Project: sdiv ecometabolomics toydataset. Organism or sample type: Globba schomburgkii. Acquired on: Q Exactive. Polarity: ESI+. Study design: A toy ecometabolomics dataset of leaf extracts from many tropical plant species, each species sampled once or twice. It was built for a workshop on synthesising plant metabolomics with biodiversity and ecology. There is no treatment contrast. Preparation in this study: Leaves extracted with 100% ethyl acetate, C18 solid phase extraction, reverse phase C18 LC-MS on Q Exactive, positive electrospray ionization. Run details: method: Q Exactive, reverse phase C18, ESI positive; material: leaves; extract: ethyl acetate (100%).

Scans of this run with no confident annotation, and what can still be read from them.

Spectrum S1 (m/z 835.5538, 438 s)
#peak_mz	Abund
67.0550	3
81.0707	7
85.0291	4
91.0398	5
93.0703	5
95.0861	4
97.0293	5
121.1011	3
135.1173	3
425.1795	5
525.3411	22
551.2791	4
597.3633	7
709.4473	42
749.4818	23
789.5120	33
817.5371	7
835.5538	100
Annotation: Best ion formula, uncertain: C42H79N2O14+.
Assigned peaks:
- 835.5538: C42H79N2O14+ precursor
- 789.5120: C40H73N2O13+
- 709.4473: C34H65N2O13+
- 597.3633: C27H53N2O12+
- 551.2791: C24H43N2O12+
- 135.1173: C10H15+
- 121.1011: C9H13+
- 97.0293: C5H5O2+
- 95.0861: C7H11+
- 93.0703: C7H9+
- 91.0398: C3H7O3+
- 85.0291: C4H5O2+
- 81.0707: C6H9+
- 67.0550: C5H7+

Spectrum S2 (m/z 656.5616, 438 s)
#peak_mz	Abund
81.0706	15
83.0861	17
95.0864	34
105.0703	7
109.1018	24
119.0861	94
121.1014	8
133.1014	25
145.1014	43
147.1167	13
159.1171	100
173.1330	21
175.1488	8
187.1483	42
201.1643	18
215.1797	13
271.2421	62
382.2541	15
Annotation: Best ion formula, uncertain: C42H74NO4+.
Assigned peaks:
- 271.2421: C20H31+
- 215.1797: C16H23+
- 201.1643: C15H21+
- 187.1483: C14H19+
- 175.1488: C13H19+
- 173.1330: C13H17+
- 159.1171: C12H15+
- 147.1167: C11H15+
- 145.1014: C11H13+
- 133.1014: C10H13+
- 121.1014: C9H13+
- 119.0861: C9H11+
- 109.1018: C8H13+
- 105.0703: C8H9+
- 95.0864: C7H11+
- 83.0861: C6H11+
- 81.0706: C6H9+

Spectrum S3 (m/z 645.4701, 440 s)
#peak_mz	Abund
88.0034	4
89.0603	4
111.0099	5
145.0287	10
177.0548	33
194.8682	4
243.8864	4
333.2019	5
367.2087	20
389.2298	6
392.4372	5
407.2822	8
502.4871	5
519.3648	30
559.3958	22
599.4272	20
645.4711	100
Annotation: C37H66NaO7+; most likely C37H66O7 as [M+Na]+. No structure assigned. This scan alone may not settle the call.
Chance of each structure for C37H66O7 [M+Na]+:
- Bullatacin, CCCCCCCCCCC(O)C1CCC(C2CCC(C(O)CCCCCCCCCCC(O)CC3=CC(C)OC3=O)O2)O1: 0.14
- Squamocin, CCCCCCC(O)CCCC(O)C1CCC(C2CCC(C(O)CCCCCCCCCCCCC3=CC(C)OC3=O)O2)O1: 0.08
- Bullatacinone, CCCCCCCCCCC(O)C1CCC(C2CCC(C(O)CCCCCCCCCCC3CC(CC(C)=O)C(=O)O3)O2)O1: 0.08
- Squamostatin-D, CCCCCCCCCCC(O)C1CCC(C(O)CCC(O)C2CCC(CCCCCCCCCC3=CC(C)OC3=O)O2)O1: 0.07
- gigantetronenin, CCCCCCCCCCCCC=CCCC(O)C(O)CCC(O)C1CCC(CCCCCC(O)CC2=CC(C)OC2=O)O1: 0.03
- something else: 0.60
Assigned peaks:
- 645.4711: C37H66NaO7+ precursor
- 599.4272: C35H60NaO6+
- 559.3958: C32H56NaO6+
- 519.3648: C29H52NaO6+
- 407.2822: C24H39O5+
- 389.2298: C21H34NaO5+
- 367.2087: C18H32NaO6+
- 333.2019: C18H30NaO4+
- 177.0548: C10H9O3+
- 145.0287: C9H5O2+

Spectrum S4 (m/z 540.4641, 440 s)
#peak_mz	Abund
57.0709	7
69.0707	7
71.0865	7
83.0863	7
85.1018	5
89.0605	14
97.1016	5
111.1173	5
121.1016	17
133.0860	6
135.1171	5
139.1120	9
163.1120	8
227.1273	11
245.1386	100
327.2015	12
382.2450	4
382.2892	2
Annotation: Tentative formulas, best first: C32H62NO5+ (score 0.76, explains 88%). Assuming C32H62NO5+: main product ions: 245.1386 C12H21O5+, 227.1273 C12H19O4+, 163.1120 C11H15O+, 139.1120 C9H15O+, 135.1171 C10H15+, 121.1016 C9H13+, 111.1173 C8H15+, 97.1016 C7H13+, 85.1018 C6H13+, 83.0863 C6H11+, 71.0865 C5H11+, 69.0707 C5H9+, 57.0709 C4H9+.

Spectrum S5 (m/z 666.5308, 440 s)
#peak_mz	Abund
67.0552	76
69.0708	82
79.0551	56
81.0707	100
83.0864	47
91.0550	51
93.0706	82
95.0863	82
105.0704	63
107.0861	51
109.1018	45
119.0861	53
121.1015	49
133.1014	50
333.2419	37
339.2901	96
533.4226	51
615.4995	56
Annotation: Best ion formula, uncertain: C39H72NO7+.
Assigned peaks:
- 533.4226: C33H57O5+
- 339.2901: C21H39O3+
- 333.2419: C21H33O3+
- 133.1014: C10H13+
- 121.1015: C9H13+
- 119.0861: C9H11+
- 109.1018: C8H13+
- 107.0861: C8H11+
- 105.0704: C8H9+
- 95.0863: C7H11+
- 93.0706: C7H9+
- 91.0550: C7H7+
- 83.0864: C6H11+
- 81.0707: C6H9+
- 79.0551: C6H7+
- 69.0708: C5H9+
- 67.0552: C5H7+

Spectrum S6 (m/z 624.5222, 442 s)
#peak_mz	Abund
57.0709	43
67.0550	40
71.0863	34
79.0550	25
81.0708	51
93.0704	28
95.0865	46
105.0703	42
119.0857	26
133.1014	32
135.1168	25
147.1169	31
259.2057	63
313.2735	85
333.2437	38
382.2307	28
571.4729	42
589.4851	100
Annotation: Best ion formula, uncertain: C37H70NO6+.
Assigned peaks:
- 589.4851: C37H65O5+
- 571.4729: C37H63O4+
- 333.2437: C21H33O3+
- 313.2735: C19H37O3+
- 259.2057: C18H27O+
- 147.1169: C11H15+
- 135.1168: C10H15+
- 133.1014: C10H13+
- 119.0857: C9H11+
- 105.0703: C8H9+
- 95.0865: C7H11+
- 93.0704: C7H9+
- 81.0708: C6H9+
- 79.0550: C6H7+
- 71.0863: C5H11+
- 67.0550: C5H7+
- 57.0709: C4H9+

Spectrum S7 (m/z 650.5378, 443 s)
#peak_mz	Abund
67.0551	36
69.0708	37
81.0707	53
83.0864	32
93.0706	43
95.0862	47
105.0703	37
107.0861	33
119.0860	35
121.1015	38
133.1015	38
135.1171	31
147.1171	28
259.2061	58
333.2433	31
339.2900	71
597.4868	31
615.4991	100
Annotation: Best ion formula, uncertain: C39H72NO6+.
Assigned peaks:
- 615.4991: C39H67O5+
- 597.4868: C39H65O4+
- 339.2900: C21H39O3+
- 333.2433: C21H33O3+
- 259.2061: C18H27O+
- 147.1171: C11H15+
- 135.1171: C10H15+
- 133.1015: C10H13+
- 121.1015: C9H13+
- 119.0860: C9H11+
- 107.0861: C8H11+
- 105.0703: C8H9+
- 95.0862: C7H11+
- 93.0706: C7H9+
- 83.0864: C6H11+
- 81.0707: C6H9+
- 69.0708: C5H9+
- 67.0551: C5H7+

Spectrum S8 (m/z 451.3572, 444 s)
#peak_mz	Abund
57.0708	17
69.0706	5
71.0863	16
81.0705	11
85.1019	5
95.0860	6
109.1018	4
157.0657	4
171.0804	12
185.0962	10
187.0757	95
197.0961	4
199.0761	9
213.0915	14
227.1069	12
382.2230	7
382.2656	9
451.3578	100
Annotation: Tentatively Phylloquinone, CC(=CCC1=C(C)C(=O)c2ccccc2C1=O)CCCC(C)CCCC(C)CCCC(C)C or a related isomer (C31H46O2, [M+H]+). Likely class: Prenol lipids.
Chance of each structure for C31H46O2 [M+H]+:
- Phylloquinone, CC(=CCC1=C(C)C(=O)c2ccccc2C1=O)CCCC(C)CCCC(C)CCCC(C)C: 0.56
- CC(=CCC1=C(C)C(=O)c2ccccc2C1=O)CCCC(C)CCC(C)CCCCC(C)C: 0.13
- Cc1c2c(c3ccccc3c1O)OC(C)(CCCC(C)CCCC(C)CCCC(C)C)C=C2: 0.06
- something else: 0.25
Assigned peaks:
- 451.3578: C31H47O2+ precursor
- 227.1069: C15H15O2+
- 213.0915: C14H13O2+
- 199.0761: C13H11O2+
- 197.0961: C14H13O+
- 187.0757: C12H11O2+
- 185.0962: C13H13O+
- 171.0804: C12H11O+
- 157.0657: C11H9O+
- 109.1018: C8H13+
- 95.0860: C7H11+
- 85.1019: C6H13+
- 81.0705: C6H9+
- 71.0863: C5H11+
- 69.0706: C5H9+
- 57.0708: C4H9+

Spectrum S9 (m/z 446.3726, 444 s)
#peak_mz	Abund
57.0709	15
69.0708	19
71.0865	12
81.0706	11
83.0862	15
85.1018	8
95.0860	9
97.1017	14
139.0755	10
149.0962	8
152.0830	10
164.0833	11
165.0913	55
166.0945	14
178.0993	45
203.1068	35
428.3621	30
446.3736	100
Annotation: Losses from the precursor: H2O to 428.3621. By mass alone: 97.1017 C7H13+, 95.0860 C7H11+, 85.1018 C6H13+, 83.0862 C6H11+, 81.0706 C6H9+, 71.0865 C5H11+, 69.0708 C5H9+, 57.0709 C4H9+. Tentative formulas, best first: C27H48N3O2+ (score 0.46, explains 95%).

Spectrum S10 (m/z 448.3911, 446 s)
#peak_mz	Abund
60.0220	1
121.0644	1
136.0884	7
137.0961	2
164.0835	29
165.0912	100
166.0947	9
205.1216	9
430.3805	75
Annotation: Losses from the precursor: H2O to 430.3805. Tentative formulas, best first: C27H50N3O2+ (score 0.59, explains 92%); C25H55NO3P+ (score 0.10, explains 92%). If right, neutral C27H49N3O2, [M+H]+. Assuming C27H50N3O2+: peaks explained: 430.3805 C27H48N3O+, 165.0912 C10H13O2+.

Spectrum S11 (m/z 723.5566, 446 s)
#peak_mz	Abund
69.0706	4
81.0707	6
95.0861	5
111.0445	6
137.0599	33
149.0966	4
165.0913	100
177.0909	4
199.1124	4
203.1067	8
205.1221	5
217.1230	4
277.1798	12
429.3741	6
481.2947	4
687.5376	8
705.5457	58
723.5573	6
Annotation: Losses from the precursor: H2O to 705.5457. Tentative formulas, best first: C46H75O6+ (score 0.77, explains 100%); C41H75N2O8+ (score 0.10, explains 100%). If right, neutral C46H74O6, [M+H]+. Assuming C46H75O6+: peaks explained: 705.5457 C46H73O5+, 687.5376 C46H71O4+, 481.2947 C30H41O5+, 429.3741 C29H49O2+, 277.1798 C17H25O3+, 217.1230 C14H17O2+, 205.1221 C13H17O2+, 203.1067 C13H15O2+, 199.1124 C14H15O+, 177.0909 C11H13O2+, 165.0913 C10H13O2+, 137.0599 C8H9O2+, 111.0445 C6H7O2+, 95.0861 C7H11+, 81.0707 C6H9+, 69.0706 C5H9+.

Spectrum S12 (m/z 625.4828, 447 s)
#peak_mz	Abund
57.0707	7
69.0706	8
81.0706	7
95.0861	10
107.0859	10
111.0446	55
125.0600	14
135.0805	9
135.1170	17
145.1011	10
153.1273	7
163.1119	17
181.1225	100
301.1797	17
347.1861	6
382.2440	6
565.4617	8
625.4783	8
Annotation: Best ion formula, uncertain: C40H65O5+. This scan alone may not settle the call.
Assigned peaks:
- 625.4783: C40H65O5+ precursor
- 565.4617: C38H61O3+
- 347.1861: C20H27O5+
- 301.1797: C19H25O3+
- 181.1225: C11H17O2+
- 163.1119: C11H15O+
- 153.1273: C10H17O+
- 145.1011: C11H13+
- 135.1170: C10H15+
- 135.0805: C9H11O+
- 125.0600: C7H9O2+
- 111.0446: C6H7O2+
- 107.0859: C8H11+
- 95.0861: C7H11+
- 81.0706: C6H9+
- 69.0706: C5H9+
- 57.0707: C4H9+

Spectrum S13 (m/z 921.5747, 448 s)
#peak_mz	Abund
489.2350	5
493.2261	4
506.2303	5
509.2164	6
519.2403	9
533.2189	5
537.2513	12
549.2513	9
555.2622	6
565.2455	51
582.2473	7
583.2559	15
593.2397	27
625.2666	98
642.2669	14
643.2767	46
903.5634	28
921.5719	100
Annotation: Best ion formula, uncertain: C55H77N4O8+.
Assigned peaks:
- 921.5719: C55H77N4O8+ precursor
- 903.5634: C55H75N4O7+
- 643.2767: C35H39N4O8+
- 642.2669: C35H38N4O8+•
- 625.2666: C35H37N4O7+
- 593.2397: C34H33N4O6+
- 583.2559: C33H35N4O6+
- 582.2473: C35H36NO7+
- 565.2455: C33H33N4O5+
- 555.2622: C32H35N4O5+

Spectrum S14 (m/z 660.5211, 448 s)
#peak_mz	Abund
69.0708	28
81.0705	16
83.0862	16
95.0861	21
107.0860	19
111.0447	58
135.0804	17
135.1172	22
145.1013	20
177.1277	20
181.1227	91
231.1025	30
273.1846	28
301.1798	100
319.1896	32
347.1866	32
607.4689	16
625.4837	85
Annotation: Best ion formula, uncertain: C40H70NO6+.
Chance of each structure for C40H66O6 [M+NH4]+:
- Cc1c(C)c2c(c(C)c1OCC(=O)CC(CCC(=O)C(C)C)C(=O)O)CCC(C)(CCCC(C)CCCC(C)CCCC(C)C)O2: 0.11
- something else: 0.89
Assigned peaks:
- 625.4837: C40H65O5+
- 607.4689: C40H63O4+
- 347.1866: C20H27O5+
- 319.1896: C19H27O4+
- 301.1798: C19H25O3+
- 273.1846: C18H25O2+
- 231.1025: C14H15O3+
- 181.1227: C11H17O2+
- 177.1277: C12H17O+
- 145.1013: C11H13+
- 135.1172: C10H15+
- 135.0804: C9H11O+
- 111.0447: C6H7O2+
- 107.0860: C8H11+
- 95.0861: C7H11+
- 83.0862: C6H11+
- 81.0705: C6H9+
- 69.0708: C5H9+

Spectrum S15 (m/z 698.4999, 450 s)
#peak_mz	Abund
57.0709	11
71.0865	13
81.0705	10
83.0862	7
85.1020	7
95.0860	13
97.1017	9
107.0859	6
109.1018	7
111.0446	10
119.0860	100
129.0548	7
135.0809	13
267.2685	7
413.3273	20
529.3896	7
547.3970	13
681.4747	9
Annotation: Best ion formula, uncertain: C42H68NO7+.
Chance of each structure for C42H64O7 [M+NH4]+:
- CCCCCCCCCCCCCCCCCC(=O)OCC(O)C1OC(c2ccc(C)c(C)c2)OC2COC(c3ccc(C)c(C)c3)OC21: 0.33
- something else: 0.67
Assigned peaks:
- 681.4747: C42H65O7+
- 547.3970: C33H55O6+
- 529.3896: C33H53O5+
- 413.3273: C24H45O5+
- 267.2685: C18H35O+
- 135.0809: C9H11O+
- 129.0548: C6H9O3+
- 119.0860: C9H11+
- 111.0446: C6H7O2+
- 109.1018: C8H13+
- 107.0859: C8H11+
- 97.1017: C7H13+
- 95.0860: C7H11+
- 85.1020: C6H13+
- 83.0862: C6H11+
- 81.0705: C6H9+
- 71.0865: C5H11+
- 57.0709: C4H9+
